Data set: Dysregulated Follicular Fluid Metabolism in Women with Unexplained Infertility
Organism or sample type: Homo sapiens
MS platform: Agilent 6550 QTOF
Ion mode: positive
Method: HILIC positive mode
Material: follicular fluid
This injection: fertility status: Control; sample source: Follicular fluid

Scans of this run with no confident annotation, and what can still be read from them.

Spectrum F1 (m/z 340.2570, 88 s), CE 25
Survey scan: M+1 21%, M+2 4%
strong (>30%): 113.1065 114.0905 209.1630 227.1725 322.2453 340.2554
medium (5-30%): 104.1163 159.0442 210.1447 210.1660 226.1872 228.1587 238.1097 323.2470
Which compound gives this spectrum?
[M+H]+ of C18H33N3O3; a weak lead is O=C1CCCCCNC(=O)CCCCCNC(=O)CCCCCN1 or something close to it. Likely class: Lactams. (p = 0.52).
Peaks:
  104.1163: C4H14N3+
  113.1065: C6H13N2+
  114.0905: C6H12NO+
  209.1630: C12H21N2O+
  227.1725: C12H23N2O2+
  322.2453: C18H32N3O2+ (H2O lost)
  340.2554: precursor
Structure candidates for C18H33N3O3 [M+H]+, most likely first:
  O=C1CCCCCNC(=O)CCCCCNC(=O)CCCCCN1: 0.41
  something else: 0.59

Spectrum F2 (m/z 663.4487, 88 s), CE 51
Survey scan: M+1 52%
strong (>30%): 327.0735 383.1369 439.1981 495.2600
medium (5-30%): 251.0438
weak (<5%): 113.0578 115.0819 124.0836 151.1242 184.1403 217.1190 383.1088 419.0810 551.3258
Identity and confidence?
Likely Tris(2,4-di-tert-butylphenyl)phosphate, CC(C)(C)c1ccc(OP(=O)(Oc2ccc(C(C)(C)C)cc2C(C)(C)C)Oc2ccc(C(C)(C)C)cc2C(C)(C)C)c(C(C)(C)C)c1 or a close isomer (C42H63O4P, [M+H]+). Likely class: Organic phosphoric acids and derivatives. (p = 0.79).
Peaks:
  251.0438: C12H12O4P+
  327.0735: C18H16O4P+
  383.1369: C22H24O4P+
  439.1981: C26H32O4P+
  495.2600: C30H40O4P+
Structure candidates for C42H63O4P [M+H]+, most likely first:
  Tris(2,4-di-tert-butylphenyl)phosphate, CC(C)(C)c1ccc(OP(=O)(Oc2ccc(C(C)(C)C)cc2C(C)(C)C)Oc2ccc(C(C)(C)C)cc2C(C)(C)C)c(C(C)(C)C)c1: 0.41
  tris(3,5-ditert-butylphenyl) phosphate, CC(C)(C)c1cc(OP(=O)(Oc2cc(C(C)(C)C)cc(C(C)(C)C)c2)Oc2cc(C(C)(C)C)cc(C(C)(C)C)c2)cc(C(C)(C)C)c1: 0.03
  something else: 0.56

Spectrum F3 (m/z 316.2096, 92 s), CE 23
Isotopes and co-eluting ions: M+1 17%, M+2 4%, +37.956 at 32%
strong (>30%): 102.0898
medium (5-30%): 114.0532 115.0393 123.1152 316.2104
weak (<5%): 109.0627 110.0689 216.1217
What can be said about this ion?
Ion formula probably C16H30NO5+. This spectrum alone may not be enough to confirm it. (p = 0.82).
Peaks:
  102.0898: C5H12NO+
  114.0532: C5H8NO2+
  123.1152: C9H15+
  316.2104: precursor

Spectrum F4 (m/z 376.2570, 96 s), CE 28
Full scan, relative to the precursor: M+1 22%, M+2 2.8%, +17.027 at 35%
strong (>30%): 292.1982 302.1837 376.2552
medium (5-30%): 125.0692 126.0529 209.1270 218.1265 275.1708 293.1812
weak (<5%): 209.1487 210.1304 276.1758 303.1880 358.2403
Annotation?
[M+H]+ of C21H33N3O3; a weak lead is CC(C)(C)C(=O)Nc1cc(NC(=O)C(C)(C)C)cc(NC(=O)C(C)(C)C)c1 or something close to it. (p = 0.52).
Peaks:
  125.0692: C6H9N2O+
  126.0529: C6H8NO2+
  209.1270: C11H17N2O2+
  218.1265: C12H16N3O+
  292.1982: C16H26N3O2+ (C5H8O lost)
  302.1837: C17H24N3O2+ (C4H10O lost)
  376.2552: precursor
Structure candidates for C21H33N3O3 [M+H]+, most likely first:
  CC(C)(C)C(=O)Nc1cc(NC(=O)C(C)(C)C)cc(NC(=O)C(C)(C)C)c1: 0.40
  something else: 0.60

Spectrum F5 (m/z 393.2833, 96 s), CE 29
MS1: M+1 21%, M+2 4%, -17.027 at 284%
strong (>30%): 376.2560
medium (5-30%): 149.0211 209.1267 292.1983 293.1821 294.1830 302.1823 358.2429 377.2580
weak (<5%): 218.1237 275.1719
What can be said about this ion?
[M+NH4]+ of C21H33N3O3; a weak lead is CC(C)(C)C(=O)Nc1cc(NC(=O)C(C)(C)C)cc(NC(=O)C(C)(C)C)c1 or something close to it. Likely class: Benzene and substituted derivatives. (p = 0.52).
Peaks:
  149.0211: C8H5O3+
  209.1267: C11H17N2O2+
  292.1983: C16H26N3O2+
  293.1821: C16H25N2O3+
  376.2560: C21H34N3O3+ (NH3 lost)
Structure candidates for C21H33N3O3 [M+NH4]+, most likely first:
  CC(C)(C)C(=O)Nc1cc(NC(=O)C(C)(C)C)cc(NC(=O)C(C)(C)C)c1: 0.38
  N-[3,5-bis(2-methylbutanoylamino)phenyl]-2-methylbutanamide, CCC(C)C(=O)Nc1cc(NC(=O)C(C)CC)cc(NC(=O)C(C)CC)c1: 0.05
  something else: 0.57

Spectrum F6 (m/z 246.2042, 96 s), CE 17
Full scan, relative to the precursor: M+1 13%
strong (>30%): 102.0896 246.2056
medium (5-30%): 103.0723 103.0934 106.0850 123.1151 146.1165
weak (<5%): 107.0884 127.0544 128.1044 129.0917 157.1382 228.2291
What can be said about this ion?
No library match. No confident formula. Small ions: 106.0850 C4H12NO2+.

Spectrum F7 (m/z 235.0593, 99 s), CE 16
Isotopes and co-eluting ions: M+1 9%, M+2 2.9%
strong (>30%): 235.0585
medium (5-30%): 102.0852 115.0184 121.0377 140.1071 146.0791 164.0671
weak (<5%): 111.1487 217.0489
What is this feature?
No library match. No confident formula. Mass differences fit H2O to 217.0489.

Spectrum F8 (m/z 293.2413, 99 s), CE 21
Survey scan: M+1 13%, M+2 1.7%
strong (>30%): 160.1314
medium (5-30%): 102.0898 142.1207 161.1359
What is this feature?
Tentatively Edetol, CC(O)CN(CCN(CC(C)O)CC(C)O)CC(C)O (C14H32N2O4, [M+H]+). Likely class: Organonitrogen compounds. (p = 0.53).
Peaks:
  102.0898: C5H12NO+
  142.1207: C8H16NO+
  160.1314: C8H18NO2+
Structure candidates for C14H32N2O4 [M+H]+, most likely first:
  Edetol, CC(O)CN(CCN(CC(C)O)CC(C)O)CC(C)O: 0.53
  something else: 0.47

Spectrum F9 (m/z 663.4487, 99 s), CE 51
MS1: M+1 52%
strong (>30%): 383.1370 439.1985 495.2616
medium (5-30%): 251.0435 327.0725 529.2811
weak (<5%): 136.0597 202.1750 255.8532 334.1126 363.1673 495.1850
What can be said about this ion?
Likely Tris(2,4-di-tert-butylphenyl)phosphate, CC(C)(C)c1ccc(OP(=O)(Oc2ccc(C(C)(C)C)cc2C(C)(C)C)Oc2ccc(C(C)(C)C)cc2C(C)(C)C)c(C(C)(C)C)c1 or a close isomer (C42H63O4P, [M+H]+). Likely class: Organic phosphoric acids and derivatives. (p = 0.79).
Peaks:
  251.0435: C12H12O4P+
  383.1370: C22H24O4P+
  439.1985: C26H32O4P+
  495.2616: C30H40O4P+
Structure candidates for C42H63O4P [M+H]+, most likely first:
  Tris(2,4-di-tert-butylphenyl)phosphate, CC(C)(C)c1ccc(OP(=O)(Oc2ccc(C(C)(C)C)cc2C(C)(C)C)Oc2ccc(C(C)(C)C)cc2C(C)(C)C)c(C(C)(C)C)c1: 0.41
  tris(3,5-ditert-butylphenyl) phosphate, CC(C)(C)c1cc(OP(=O)(Oc2cc(C(C)(C)C)cc(C(C)(C)C)c2)Oc2cc(C(C)(C)C)cc(C(C)(C)C)c2)cc(C(C)(C)C)c1: 0.03
  something else: 0.56

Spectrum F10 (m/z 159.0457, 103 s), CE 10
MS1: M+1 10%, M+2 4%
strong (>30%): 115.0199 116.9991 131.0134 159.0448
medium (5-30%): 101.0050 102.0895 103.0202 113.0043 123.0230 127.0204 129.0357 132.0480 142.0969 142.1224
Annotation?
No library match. No confident formula. Mass differences fit C2H4 to 131.0134, CH2O to 129.0357, CH4O to 127.0204, C3H6 to 116.9991.

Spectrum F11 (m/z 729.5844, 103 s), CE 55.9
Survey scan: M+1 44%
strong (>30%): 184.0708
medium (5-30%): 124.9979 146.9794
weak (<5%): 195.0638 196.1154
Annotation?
Ion C41H82N2O6P+, likely [M+H]+ of C41H81N2O6P; structure open. Likely class: Sphingolipids. (p = 0.97).
Peaks:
  124.9979: C2H6O4P+
  184.0708: C5H15NO4P+

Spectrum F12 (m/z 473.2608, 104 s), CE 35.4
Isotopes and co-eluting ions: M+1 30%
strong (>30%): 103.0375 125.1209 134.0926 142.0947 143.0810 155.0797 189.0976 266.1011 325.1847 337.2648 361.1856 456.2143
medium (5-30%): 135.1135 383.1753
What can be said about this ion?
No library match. No confident formula. Small ions: 155.0797 C7H11N2O2+, 103.0375 C4H7O3+.

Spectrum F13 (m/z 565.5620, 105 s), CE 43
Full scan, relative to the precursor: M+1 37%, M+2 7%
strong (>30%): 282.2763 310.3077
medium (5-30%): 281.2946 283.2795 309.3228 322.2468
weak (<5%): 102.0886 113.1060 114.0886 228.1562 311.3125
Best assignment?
[M+H]+ of C36H72N2O2; a weak lead is N-[2-(hexadecanoylamino)ethyl]octadecanamide, CCCCCCCCCCCCCCCCCC(=O)NCCNC(=O)CCCCCCCCCCCCCCC or something close to it. This scan alone may not settle the call. (p = 0.61).
Peaks:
  113.1060: C6H13N2+
  282.2763: C18H36NO+
  309.3228: C20H41N2+
  310.3077: C20H40NO+
Structure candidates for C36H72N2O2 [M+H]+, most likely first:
  N-[2-(hexadecanoylamino)ethyl]octadecanamide, CCCCCCCCCCCCCCCCCC(=O)NCCNC(=O)CCCCCCCCCCCCCCC: 0.61
  something else: 0.39

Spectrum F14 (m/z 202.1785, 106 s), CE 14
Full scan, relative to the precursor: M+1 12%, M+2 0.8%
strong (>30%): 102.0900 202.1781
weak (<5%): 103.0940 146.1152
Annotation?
Likely 4-Hydroxy-1-(2-hydroxyethyl)-2,2,6,6-tetramethylpiperidine, CC1(C)CC(O)CC(C)(C)N1CCO (C11H23NO2, [M+H]+). (p = 0.71).
Peaks:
  102.0900: C5H12NO+
  146.1152: C7H16NO2+ (C4H8 lost)
  202.1781: precursor
Structure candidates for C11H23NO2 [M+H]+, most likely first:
  4-Hydroxy-1-(2-hydroxyethyl)-2,2,6,6-tetramethylpiperidine, CC1(C)CC(O)CC(C)(C)N1CCO: 0.71
  1-(2-hydroxyethyl)-2,2,5,6-tetramethylpiperidin-4-ol, CC1C(O)CC(C)(C)N(CCO)C1C: 0.03
  something else: 0.26

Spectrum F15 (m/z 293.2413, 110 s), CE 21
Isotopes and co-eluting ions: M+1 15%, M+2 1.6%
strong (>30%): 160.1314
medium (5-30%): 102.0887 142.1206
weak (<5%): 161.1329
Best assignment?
Tentatively Edetol, CC(O)CN(CCN(CC(C)O)CC(C)O)CC(C)O (C14H32N2O4, [M+H]+). Likely class: Organonitrogen compounds. (p = 0.53).
Peaks:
  142.1206: C8H16NO+
  160.1314: C8H18NO2+
Structure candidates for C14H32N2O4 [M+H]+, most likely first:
  Edetol, CC(O)CN(CCN(CC(C)O)CC(C)O)CC(C)O: 0.53
  something else: 0.47
